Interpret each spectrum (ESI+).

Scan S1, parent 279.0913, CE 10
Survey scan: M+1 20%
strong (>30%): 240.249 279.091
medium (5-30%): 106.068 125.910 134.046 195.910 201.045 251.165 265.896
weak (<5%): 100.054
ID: Best ion formula, uncertain: C18H16OP+. Eluted at 8.2 min.

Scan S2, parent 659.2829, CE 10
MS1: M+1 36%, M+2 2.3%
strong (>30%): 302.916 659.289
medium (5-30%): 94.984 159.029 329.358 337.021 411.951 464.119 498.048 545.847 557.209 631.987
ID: Best ion formula, uncertain: C29H48NaO15+. A better scan would help confirm this. Eluted at 8.1 min.

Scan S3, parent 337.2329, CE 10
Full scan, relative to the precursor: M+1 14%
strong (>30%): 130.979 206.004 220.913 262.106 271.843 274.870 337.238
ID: Best ion formula, uncertain: C18H34NaO4+. Some main peaks are unassigned, so the spectrum may be mixed. Eluted at 8.1 min.

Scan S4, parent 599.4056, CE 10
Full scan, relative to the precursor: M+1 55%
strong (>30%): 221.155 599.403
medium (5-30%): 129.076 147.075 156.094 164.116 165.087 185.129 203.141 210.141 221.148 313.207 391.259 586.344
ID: No confident formula. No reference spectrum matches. Eluted at 8.1 min.

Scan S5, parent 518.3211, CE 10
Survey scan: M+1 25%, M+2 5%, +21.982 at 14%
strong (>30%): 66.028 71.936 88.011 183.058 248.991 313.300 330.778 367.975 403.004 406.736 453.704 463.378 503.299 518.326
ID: Composition C26H49NO7P+; not identified further. A better scan would help confirm this. Eluted at 8.2 min.

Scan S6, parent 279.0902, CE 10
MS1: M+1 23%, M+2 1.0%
strong (>30%): 201.046 [C12H10OP+ (C6H6 lost)] 279.091 [C18H16OP+ precursor]
medium (5-30%): 96.118 140.996 173.048 196.779 199.857 244.081 261.120
ID: [M+H]+ of C18H15OP; best candidate, uncertain: Triphenylphosphine oxide, O=P(c1ccccc1)(c1ccccc1)c1ccccc1. Class: Benzene and substituted derivatives. Estimated probability 0.64. Eluted at 8.3 min.
Possible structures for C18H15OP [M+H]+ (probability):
- Triphenylphosphine oxide, O=P(c1ccccc1)(c1ccccc1)c1ccccc1: 0.64
- none of these: 0.36

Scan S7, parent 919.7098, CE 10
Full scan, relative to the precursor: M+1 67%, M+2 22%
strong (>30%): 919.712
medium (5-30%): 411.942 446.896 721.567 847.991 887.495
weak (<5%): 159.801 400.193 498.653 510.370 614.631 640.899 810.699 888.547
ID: Best ion formula, uncertain: C57H100KO6+. Another ion of the same compound would help confirm this. Eluted at 8.3 min.

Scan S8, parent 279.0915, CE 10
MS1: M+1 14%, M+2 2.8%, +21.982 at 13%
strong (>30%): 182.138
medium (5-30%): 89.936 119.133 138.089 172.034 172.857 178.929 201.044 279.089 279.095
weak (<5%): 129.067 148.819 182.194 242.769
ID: Composition C18H16OP+; not identified further. A better scan would help confirm this. Some main peaks are unassigned, so the spectrum may be mixed. Eluted at 8.1 min.

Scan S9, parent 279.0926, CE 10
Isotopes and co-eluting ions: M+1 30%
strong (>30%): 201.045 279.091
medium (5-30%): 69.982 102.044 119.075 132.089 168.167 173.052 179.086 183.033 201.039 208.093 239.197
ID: [M+H]+ of C18H15OP; best candidate, uncertain: Triphenylphosphine oxide, O=P(c1ccccc1)(c1ccccc1)c1ccccc1. Eluted at 8.3 min.

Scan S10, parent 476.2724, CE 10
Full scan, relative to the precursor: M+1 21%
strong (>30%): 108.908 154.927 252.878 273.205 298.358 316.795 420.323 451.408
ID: Best ion formula, uncertain: C23H43NO7P+. A better scan would help confirm this. Some main peaks are unassigned, so the spectrum may be mixed. Eluted at 8.2 min.

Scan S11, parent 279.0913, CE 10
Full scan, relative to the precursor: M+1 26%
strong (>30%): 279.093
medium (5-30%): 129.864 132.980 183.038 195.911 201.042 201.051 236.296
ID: Composition C18H16OP+; not identified further. A better scan would help confirm this. Eluted at 8.3 min.

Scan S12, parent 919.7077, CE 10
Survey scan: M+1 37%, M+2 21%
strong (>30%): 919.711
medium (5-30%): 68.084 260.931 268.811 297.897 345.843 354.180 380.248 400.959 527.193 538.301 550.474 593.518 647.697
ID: Best ion formula, uncertain: C57H100KO6+. Another ion of the same compound would help confirm this. Eluted at 8.3 min.

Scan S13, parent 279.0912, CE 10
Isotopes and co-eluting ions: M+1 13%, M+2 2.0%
strong (>30%): 201.046 [C12H10OP+ (*P(=O)(c1ccccc1)c1ccccc1)] 279.093 [C18H16OP+ precursor]
medium (5-30%): 116.080 147.036 156.888 171.036 199.119 201.039 202.049 210.128 248.162 261.803 264.774 269.092
ID: [M+H]+ of C18H15OP, probably Triphenylphosphine oxide, O=P(c1ccccc1)(c1ccccc1)c1ccccc1. Class: Benzene and substituted derivatives. Estimated probability 0.87. Eluted at 8.2 min.
Possible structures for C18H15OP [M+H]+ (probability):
- Triphenylphosphine oxide, O=P(c1ccccc1)(c1ccccc1)c1ccccc1: 0.87
- none of these: 0.13

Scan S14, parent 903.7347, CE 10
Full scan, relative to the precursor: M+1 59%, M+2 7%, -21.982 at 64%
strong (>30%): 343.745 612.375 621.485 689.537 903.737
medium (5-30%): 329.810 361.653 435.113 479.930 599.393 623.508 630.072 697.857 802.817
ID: Best ion formula, uncertain: C57H100NaO6+. Another ion of the same compound would help confirm this. Some main peaks are unassigned, so the spectrum may be mixed. Eluted at 8.3 min.

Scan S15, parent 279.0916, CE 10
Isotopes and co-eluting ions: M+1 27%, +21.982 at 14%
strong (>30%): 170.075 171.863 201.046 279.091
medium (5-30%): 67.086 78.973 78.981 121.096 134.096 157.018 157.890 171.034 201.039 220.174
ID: [M+H]+ of C18H15OP; best candidate, uncertain: Triphenylphosphine oxide, O=P(c1ccccc1)(c1ccccc1)c1ccccc1. Some main peaks are unassigned, so the spectrum may be mixed. Eluted at 8.2 min.

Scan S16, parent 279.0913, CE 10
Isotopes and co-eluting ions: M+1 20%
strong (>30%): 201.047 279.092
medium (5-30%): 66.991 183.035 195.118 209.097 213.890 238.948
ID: Composition C18H16OP+; not identified further. A better scan would help confirm this. Eluted at 8.2 min.

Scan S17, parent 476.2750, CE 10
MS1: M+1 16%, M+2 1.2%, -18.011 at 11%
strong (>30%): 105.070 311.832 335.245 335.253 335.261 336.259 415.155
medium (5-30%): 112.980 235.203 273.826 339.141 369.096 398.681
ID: Best ion formula, uncertain: C23H43NO7P+. Eluted at 8.2 min.

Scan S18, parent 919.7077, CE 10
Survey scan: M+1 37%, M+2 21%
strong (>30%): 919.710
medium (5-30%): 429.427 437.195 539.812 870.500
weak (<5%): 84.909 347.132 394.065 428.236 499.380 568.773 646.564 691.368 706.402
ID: Best ion formula, uncertain: C57H100KO6+. Another ion of the same compound would help confirm this. Eluted at 8.3 min.

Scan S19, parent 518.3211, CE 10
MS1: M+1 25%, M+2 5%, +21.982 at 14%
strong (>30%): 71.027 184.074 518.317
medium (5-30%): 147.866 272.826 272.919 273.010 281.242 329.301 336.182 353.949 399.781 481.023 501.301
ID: Composition C26H49NO7P+; not identified further. A better scan would help confirm this. Eluted at 8.2 min.

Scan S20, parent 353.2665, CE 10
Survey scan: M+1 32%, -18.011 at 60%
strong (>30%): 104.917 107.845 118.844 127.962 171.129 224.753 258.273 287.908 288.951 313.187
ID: Composition C21H37O4+; not identified further. A better scan would help confirm this. Some main peaks are unassigned, so the spectrum may be mixed. Eluted at 8.1 min.

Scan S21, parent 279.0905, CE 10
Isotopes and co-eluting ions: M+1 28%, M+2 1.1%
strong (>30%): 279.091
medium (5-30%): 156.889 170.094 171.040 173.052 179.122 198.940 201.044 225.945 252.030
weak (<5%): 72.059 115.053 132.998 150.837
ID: Best ion formula, uncertain: C18H16OP+. Eluted at 8.3 min.

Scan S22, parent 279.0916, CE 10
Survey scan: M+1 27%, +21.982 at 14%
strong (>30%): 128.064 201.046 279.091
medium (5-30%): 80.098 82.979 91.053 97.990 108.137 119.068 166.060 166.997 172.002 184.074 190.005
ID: [M+H]+ of C18H15OP, probably Triphenylphosphine oxide, O=P(c1ccccc1)(c1ccccc1)c1ccccc1. Eluted at 8.2 min.

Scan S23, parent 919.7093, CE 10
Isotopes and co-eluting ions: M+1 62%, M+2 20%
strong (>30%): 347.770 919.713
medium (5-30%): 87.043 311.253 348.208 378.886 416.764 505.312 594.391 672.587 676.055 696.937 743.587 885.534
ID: No confident formula. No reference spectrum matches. Eluted at 8.2 min.

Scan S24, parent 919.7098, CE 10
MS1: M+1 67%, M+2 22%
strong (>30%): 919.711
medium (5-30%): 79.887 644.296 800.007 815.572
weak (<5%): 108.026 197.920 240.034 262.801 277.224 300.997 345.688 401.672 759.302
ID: Best ion formula, uncertain: C57H100KO6+. Another ion of the same compound would help confirm this. Eluted at 8.3 min.

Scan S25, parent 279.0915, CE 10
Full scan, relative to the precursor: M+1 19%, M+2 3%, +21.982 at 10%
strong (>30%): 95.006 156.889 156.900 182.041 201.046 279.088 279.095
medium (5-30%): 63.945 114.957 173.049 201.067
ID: [M+H]+ of C18H15OP; best candidate, uncertain: Triphenylphosphine oxide, O=P(c1ccccc1)(c1ccccc1)c1ccccc1. Eluted at 8.2 min.

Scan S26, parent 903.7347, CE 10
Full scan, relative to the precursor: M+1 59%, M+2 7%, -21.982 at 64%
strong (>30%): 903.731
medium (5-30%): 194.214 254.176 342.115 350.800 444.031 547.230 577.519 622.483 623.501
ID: Best ion formula, uncertain: C57H100NaO6+. Another ion of the same compound would help confirm this. Eluted at 8.3 min.

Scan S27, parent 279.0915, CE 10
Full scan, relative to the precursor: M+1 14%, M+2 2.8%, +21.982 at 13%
strong (>30%): 201.044 [C12H10OP+ (C6H6 lost)] 279.095 [C18H16OP+ precursor]
medium (5-30%): 149.906 171.031 172.039 177.223 190.804 200.855 223.128 236.992 255.773
ID: [M+H]+ of C18H15OP; best candidate, uncertain: Triphenylphosphine oxide, O=P(c1ccccc1)(c1ccccc1)c1ccccc1. Estimated probability 0.64. Eluted at 8.1 min.
Possible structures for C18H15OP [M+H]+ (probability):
- Triphenylphosphine oxide, O=P(c1ccccc1)(c1ccccc1)c1ccccc1: 0.64
- none of these: 0.36

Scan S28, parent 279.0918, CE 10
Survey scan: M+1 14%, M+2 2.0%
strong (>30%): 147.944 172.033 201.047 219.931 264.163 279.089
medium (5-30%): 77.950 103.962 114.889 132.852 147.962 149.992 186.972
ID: Best ion formula, uncertain: C18H16OP+. Some main peaks are unassigned, so the spectrum may be mixed. Eluted at 8.3 min.

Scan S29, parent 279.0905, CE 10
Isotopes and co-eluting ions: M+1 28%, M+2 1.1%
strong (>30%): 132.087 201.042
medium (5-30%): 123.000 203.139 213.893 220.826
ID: Best ion formula, uncertain: C18H16OP+. Some main peaks are unassigned, so the spectrum may be mixed. Eluted at 8.3 min.

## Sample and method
MS platform: Waters SYNAPT G2-S
